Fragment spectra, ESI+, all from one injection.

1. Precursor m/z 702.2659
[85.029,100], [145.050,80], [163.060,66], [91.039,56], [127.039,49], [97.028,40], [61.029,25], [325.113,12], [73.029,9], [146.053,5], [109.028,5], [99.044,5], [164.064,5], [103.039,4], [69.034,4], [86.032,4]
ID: By mass alone: 163.060 C6H11O5+, 145.050 C6H9O4+, 127.039 C6H7O3+, 97.028 C5H5O2+, 91.039 C3H7O3+, 85.029 C4H5O2+, 73.029 C3H5O2+, 61.029 C2H5O2+. Commonly read as 163.060 (hexose oxonium), though other structures fit. Formula candidates: C37H40N3O11+, score 0.08. Retention 0.3 min.

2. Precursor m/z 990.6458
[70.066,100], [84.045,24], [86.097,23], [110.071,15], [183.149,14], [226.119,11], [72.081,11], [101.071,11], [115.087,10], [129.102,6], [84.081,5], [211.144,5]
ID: By mass alone: 129.102 C6H13N2O+, 115.087 C5H11N2O+, 110.071 C5H8N3+, 101.071 C4H9N2O+, 86.097 C5H12N+, 84.045 C4H6NO+, 72.081 C4H10N+, 70.066 C4H8N+. Commonly read as 110.071 (histidine immonium), 86.097 (leucine or isoleucine immonium), 84.045 (glutamate or glutamine fragment), though other structures fit. Retention 4.1 min.

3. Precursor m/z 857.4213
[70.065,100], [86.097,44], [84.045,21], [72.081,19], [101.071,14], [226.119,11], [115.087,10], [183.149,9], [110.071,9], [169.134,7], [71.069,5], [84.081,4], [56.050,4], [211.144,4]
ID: By mass alone: 169.134 C9H17N2O+, 115.087 C5H11N2O+, 110.071 C5H8N3+, 101.071 C4H9N2O+, 86.097 C5H12N+, 84.045 C4H6NO+, 72.081 C4H10N+, 70.065 C4H8N+. Commonly read as 86.097 (leucine or isoleucine immonium), 84.045 (glutamate or glutamine fragment), 70.065 (proline immonium), though other structures fit. Retention 4.5 min.

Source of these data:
Organism: Homo sapiens
MS platform: Q Exactive
Material: human milk
Accession: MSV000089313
